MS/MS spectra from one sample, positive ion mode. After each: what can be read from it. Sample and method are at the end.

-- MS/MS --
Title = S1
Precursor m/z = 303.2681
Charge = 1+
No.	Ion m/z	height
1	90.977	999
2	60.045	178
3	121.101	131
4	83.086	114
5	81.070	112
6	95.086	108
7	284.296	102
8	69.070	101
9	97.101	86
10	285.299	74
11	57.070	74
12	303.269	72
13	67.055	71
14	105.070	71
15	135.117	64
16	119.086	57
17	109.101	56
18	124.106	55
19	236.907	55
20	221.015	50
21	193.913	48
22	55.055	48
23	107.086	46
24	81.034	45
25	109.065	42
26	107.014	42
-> Composition C21H35O+; not identified further. This scan alone may not settle the call. Some main peaks are unassigned, so the spectrum may be mixed. Observed at 4.9 min.

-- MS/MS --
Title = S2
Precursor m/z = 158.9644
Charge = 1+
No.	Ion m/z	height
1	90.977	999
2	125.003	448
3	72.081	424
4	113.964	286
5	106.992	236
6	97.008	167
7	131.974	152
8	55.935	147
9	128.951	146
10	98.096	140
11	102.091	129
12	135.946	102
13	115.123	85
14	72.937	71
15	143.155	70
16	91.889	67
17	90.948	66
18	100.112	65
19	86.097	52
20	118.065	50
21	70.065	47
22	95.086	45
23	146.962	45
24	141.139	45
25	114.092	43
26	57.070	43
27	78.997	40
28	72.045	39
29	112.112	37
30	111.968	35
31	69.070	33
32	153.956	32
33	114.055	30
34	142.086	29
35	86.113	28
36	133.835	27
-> No confident match or formula. Observed at 4.9 min.

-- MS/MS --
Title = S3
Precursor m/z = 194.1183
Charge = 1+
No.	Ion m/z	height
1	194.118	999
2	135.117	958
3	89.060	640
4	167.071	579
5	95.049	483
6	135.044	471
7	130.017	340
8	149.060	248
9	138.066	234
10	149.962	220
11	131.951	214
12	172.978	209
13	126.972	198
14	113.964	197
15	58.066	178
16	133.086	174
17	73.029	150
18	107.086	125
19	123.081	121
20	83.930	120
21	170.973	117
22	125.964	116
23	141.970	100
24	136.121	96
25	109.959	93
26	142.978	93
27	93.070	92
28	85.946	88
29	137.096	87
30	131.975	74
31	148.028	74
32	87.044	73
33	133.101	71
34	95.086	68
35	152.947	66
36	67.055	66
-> Tentative composition C11H16NO2+. The call may need more than this one scan. Observed at 4.9 min.
Ranked candidates: (3-carboxyphenyl)methyl-trimethylazanium, C[N+](C)(C)Cc1cccc(C(=O)O)c1 as [M]+ 0.18; (4-carboxyphenyl)methyl-trimethylazanium, C[N+](C)(C)Cc1ccc(C(=O)O)cc1 as [M]+ 0.09; 1,3-Benzodioxolylbutanamine, CCC(N)Cc1ccc2c(c1)OCO2 as [M+H]+ 0.04; none of these 0.69
Fragment ions: 58.066 C3H8N+; 67.055 C5H7+; 73.029 C3H5O2+; 87.044 C4H7O2+; 93.070 C7H9+; 95.049 C6H7O+ loss of C5H9NO; 95.086 C7H11+ loss of C4H5NO2; 107.086 C8H11+ loss of C3H5NO2; 123.081 C8H11O+ loss of C3H5NO; 133.101 C10H13+ loss of CH3NO2; 135.044 C8H7O2+ loss of C3H9N; 135.117 C10H15+ loss of CHNO2; 137.096 C9H13O+ loss of C2H3NO; 149.060 C9H9O2+ loss of C2H7N; 194.118 C11H16NO2+ precursor

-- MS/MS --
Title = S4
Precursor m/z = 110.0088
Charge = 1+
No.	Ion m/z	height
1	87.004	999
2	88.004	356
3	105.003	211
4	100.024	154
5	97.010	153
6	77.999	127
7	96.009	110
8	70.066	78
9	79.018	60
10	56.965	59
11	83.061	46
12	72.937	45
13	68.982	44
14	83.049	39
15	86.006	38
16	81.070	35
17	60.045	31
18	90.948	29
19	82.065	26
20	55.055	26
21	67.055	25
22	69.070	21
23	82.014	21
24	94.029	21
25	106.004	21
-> Likely magnesium adduct ion: MgC3H4NO2+. Observed at 4.9 min.

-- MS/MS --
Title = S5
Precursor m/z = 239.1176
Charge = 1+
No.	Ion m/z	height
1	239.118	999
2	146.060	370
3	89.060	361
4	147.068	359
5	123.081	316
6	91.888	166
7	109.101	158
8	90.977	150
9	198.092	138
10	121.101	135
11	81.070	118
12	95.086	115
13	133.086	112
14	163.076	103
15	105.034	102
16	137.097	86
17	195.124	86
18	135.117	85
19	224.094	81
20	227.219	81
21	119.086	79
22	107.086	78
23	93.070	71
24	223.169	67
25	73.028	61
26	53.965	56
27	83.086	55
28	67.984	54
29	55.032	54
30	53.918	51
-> Tentative composition C15H15N2O+. This scan alone may not settle the call. Observed at 4.9 min.

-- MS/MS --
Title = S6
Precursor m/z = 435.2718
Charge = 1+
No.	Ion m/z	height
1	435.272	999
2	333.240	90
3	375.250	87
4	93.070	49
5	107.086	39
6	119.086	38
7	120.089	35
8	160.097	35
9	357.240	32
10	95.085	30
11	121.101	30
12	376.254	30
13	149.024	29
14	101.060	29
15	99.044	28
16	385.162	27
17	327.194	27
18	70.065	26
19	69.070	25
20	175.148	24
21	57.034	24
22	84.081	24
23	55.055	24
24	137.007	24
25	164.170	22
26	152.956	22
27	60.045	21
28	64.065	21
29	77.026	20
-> Small ions: 160.097 C7H14NO3+, 121.101 C9H13+, 119.086 C9H11+, 107.086 C8H11+, 101.060 C5H9O2+, 99.044 C5H7O2+, 95.085 C7H11+, 93.070 C7H9+, 84.081 C5H10N+, 70.065 C4H8N+, 69.070 C5H9+, 60.045 C2H6NO+, 57.034 C3H5O+, 55.055 C4H7+. Observed at 4.9 min.

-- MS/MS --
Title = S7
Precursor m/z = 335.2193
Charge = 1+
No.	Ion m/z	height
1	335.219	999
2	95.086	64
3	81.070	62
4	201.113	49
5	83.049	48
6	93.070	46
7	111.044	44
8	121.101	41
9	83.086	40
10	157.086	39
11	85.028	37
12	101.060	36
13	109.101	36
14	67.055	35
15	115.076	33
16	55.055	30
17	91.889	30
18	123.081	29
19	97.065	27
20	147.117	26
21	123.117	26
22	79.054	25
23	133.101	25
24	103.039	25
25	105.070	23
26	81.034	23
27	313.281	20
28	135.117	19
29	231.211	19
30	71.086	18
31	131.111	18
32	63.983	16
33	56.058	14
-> C18H32NaO4+; most likely C18H32O4 as [M+Na]+. No structure assigned. This scan alone may not settle the call. Observed at 4.9 min.
Fragment ions: 55.055 C4H7+; 67.055 C5H7+; 71.086 C5H11+; 79.054 C6H7+; 81.034 C5H5O+; 81.070 C6H9+; 83.049 C5H7O+; 83.086 C6H11+; 85.028 C4H5O2+; 93.070 C7H9+; 95.086 C7H11+; 97.065 C6H9O+; 101.060 C5H9O2+; 103.039 C4H7O3+; 105.070 C8H9+; 109.101 C8H13+; 111.044 C6H7O2+; 115.076 C6H11O2+; 121.101 C9H13+; 123.081 C8H11O+; 123.117 C9H15+; 133.101 C10H13+; 135.117 C10H15+; 147.117 C11H15+; 157.086 C8H13O3+; 201.113 C10H17O4+; 231.211 C17H27+; 335.219 C18H32NaO4+ precursor

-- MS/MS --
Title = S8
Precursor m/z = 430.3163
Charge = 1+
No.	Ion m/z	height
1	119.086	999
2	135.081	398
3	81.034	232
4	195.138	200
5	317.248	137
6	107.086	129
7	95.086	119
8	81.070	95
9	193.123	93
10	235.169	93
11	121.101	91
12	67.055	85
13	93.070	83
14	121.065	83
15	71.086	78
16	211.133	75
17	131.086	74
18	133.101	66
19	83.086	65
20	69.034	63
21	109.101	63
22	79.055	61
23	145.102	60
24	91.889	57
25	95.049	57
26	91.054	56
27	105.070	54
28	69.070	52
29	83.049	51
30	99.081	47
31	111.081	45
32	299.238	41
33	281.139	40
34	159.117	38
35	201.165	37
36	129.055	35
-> Tentative composition C23H44NO6+. Observed at 4.9 min.
Fragment ions: 67.055 C5H7+; 69.034 C4H5O+; 69.070 C5H9+; 71.086 C5H11+; 79.055 C6H7+; 81.034 C5H5O+; 81.070 C6H9+; 83.049 C5H7O+; 83.086 C6H11+; 91.054 C7H7+; 93.070 C7H9+; 95.049 C6H7O+; 95.086 C7H11+; 99.081 C6H11O+; 105.070 C8H9+; 107.086 C8H11+; 109.101 C8H13+; 111.081 C7H11O+; 119.086 C9H11+; 121.065 C8H9O+; 121.101 C9H13+; 131.086 C10H11+; 133.101 C10H13+; 135.081 C9H11O+; 145.102 C11H13+; 193.123 C12H17O2+; 195.138 C12H19O2+; 211.133 C12H19O3+; 235.169 C15H23O2+; 299.238 C21H31O+; 317.248 C21H33O2+

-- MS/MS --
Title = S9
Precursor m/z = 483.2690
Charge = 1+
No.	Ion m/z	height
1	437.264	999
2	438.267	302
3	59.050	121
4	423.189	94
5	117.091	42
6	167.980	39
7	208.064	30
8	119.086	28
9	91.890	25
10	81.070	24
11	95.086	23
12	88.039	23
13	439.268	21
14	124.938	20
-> Mass differences fit CH2O2 to 437.264. Small ions: 59.050 C3H7O+. Observed at 5.0 min.

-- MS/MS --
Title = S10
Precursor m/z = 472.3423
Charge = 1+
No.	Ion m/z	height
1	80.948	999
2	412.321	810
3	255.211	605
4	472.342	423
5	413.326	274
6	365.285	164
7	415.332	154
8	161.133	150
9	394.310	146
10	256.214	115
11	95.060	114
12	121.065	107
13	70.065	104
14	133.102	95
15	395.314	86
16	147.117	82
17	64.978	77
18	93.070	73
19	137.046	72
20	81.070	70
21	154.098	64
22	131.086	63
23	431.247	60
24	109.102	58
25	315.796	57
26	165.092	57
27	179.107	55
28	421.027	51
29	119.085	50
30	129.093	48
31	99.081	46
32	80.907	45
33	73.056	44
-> Composition C29H46NO4+; not identified further. Observed at 5.0 min.
Fragment ions: 70.065 C4H8N+; 81.070 C6H9+; 93.070 C7H9+; 99.081 C6H11O+; 109.102 C8H13+; 119.085 C9H11+; 121.065 C8H9O+; 131.086 C10H11+; 133.102 C10H13+; 147.117 C11H15+; 161.133 C12H17+; 165.092 C10H13O2+; 179.107 C11H15O2+; 255.211 C19H27+; 365.285 C26H37O+; 394.310 C27H40NO+ loss of C2H6O3; 412.321 C27H42NO2+ loss of C2H4O2; 472.342 C29H46NO4+ precursor

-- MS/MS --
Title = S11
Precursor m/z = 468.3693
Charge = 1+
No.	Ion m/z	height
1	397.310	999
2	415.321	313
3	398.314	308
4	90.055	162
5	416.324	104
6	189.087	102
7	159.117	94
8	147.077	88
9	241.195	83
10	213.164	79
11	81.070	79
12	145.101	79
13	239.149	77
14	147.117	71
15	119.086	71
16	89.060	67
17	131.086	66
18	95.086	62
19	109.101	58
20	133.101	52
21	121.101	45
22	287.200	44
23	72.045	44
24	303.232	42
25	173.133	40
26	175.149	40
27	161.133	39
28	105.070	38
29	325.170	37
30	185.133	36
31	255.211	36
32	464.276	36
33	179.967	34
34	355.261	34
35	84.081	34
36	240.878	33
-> Likely trihydroxycholestanoic acid, CC(CCCC(C)C1CCC2C3C(O)CC4CC(O)CCC4(C)C3CC(O)C12C)C(=O)O (C27H46O5, [M+NH4]+). Likely class: Steroids and steroid derivatives. Observed at 5.0 min.
Ranked candidates for C27H46O5 [M+NH4]+: trihydroxycholestanoic acid, CC(CCCC(C)C1CCC2C3C(O)CC4CC(O)CCC4(C)C3CC(O)C12C)C(=O)O 0.74; CC(CCCC(C)C1CC(O)C2C3C(O)CC4CC(O)CCC4(C)C3CCC12C)C(=O)O 0.03; none of these 0.23
Fragment ions: 81.070 C6H9+; 95.086 C7H11+; 109.101 C8H13+; 119.086 C9H11+; 121.101 C9H13+; 131.086 C10H11+; 133.101 C10H13+; 145.101 C11H13+; 147.117 C11H15+; 159.117 C12H15+; 173.133 C13H17+; 213.164 C16H21+; 241.195 C18H25+; 397.310 C27H41O2+ loss of H9NO3; 415.321 C27H43O3+ loss of 2 H2O + NH3

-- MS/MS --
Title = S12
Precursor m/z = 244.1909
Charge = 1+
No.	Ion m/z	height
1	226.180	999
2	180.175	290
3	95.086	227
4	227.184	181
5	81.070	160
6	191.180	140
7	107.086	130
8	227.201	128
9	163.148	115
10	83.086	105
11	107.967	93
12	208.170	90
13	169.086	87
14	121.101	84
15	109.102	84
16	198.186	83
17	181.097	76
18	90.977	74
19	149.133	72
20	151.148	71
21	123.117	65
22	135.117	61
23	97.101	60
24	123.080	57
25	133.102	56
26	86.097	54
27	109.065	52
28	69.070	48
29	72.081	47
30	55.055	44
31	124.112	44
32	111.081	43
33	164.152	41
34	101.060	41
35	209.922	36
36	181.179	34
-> Tentatively N-Undecanoylglycine, CCCCCCCCCCC(=O)NCC(=O)O or a related isomer (C13H25NO3, [M+H]+). Observed at 5.0 min.
Ranked candidates for C13H25NO3 [M+H]+: N-Undecanoylglycine, CCCCCCCCCCC(=O)NCC(=O)O 0.45; none of these 0.55
Fragment ions: 55.055 C4H7+; 69.070 C5H9+; 72.081 C4H10N+; 81.070 C6H9+; 83.086 C6H11+; 86.097 C5H12N+; 95.086 C7H11+; 97.101 C7H13+; 101.060 C5H9O2+; 107.086 C8H11+; 109.065 C7H9O+; 109.102 C8H13+; 111.081 C7H11O+; 121.101 C9H13+; 123.080 C8H11O+; 123.117 C9H15+; 124.112 C8H14N+; 133.102 C10H13+; 135.117 C10H15+; 149.133 C11H17+ loss of C2H9NO3; 151.148 C11H19+ loss of C2H7NO3; 163.148 C12H19+ loss of CH7NO3; 180.175 C12H22N+ loss of CH2O2 + H2O; 198.186 C12H24NO+ loss of CH2O2; 208.170 C13H22NO+ loss of 2 H2O; 226.180 C13H24NO2+ loss of H2O

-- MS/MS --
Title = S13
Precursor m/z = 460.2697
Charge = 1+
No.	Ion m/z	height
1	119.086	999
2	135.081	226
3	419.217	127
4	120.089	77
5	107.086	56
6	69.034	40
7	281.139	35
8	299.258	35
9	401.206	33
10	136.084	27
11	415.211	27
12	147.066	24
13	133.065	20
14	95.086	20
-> Tentative composition C26H38NO6+. This scan alone may not settle the call. Observed at 5.0 min.
Fragment ions: 69.034 C4H5O+; 107.086 C8H11+; 119.086 C9H11+; 135.081 C9H11O+

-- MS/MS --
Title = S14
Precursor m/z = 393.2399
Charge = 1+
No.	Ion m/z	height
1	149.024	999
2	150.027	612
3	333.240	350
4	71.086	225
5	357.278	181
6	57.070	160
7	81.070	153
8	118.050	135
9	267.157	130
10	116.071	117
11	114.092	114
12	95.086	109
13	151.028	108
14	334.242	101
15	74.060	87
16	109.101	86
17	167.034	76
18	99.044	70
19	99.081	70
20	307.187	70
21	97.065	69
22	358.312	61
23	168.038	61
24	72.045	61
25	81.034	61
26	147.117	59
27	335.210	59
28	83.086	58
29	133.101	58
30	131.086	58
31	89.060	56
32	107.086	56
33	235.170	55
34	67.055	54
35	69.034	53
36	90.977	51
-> Small ions: 147.117 C11H15+, 133.101 C10H13+, 131.086 C10H11+, 118.050 C4H8NO3+, 116.071 C5H10NO2+, 114.092 C6H12NO+, 109.101 C8H13+, 107.086 C8H11+, 99.081 C6H11O+, 99.044 C5H7O2+, 97.065 C6H9O+, 95.086 C7H11+, 89.060 C4H9O2+, 83.086 C6H11+, 81.070 C6H9+, 81.034 C5H5O+, 74.060 C3H8NO+, 72.045 C3H6NO+, 71.086 C5H11+, 69.034 C4H5O+, 67.055 C5H7+, 57.070 C4H9+. Observed at 5.0 min.

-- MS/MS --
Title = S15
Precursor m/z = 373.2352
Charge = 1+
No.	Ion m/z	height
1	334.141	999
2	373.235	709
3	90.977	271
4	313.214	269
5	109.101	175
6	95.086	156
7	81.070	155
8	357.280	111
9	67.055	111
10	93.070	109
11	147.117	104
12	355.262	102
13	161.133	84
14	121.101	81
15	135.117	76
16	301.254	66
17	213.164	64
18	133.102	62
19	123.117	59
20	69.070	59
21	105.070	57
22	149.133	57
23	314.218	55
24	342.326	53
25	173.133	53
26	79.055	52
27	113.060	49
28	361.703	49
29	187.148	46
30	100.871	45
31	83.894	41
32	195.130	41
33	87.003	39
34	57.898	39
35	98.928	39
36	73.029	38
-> Composition C21H34NaO4+; not identified further. This scan alone may not settle the call. Observed at 5.0 min.

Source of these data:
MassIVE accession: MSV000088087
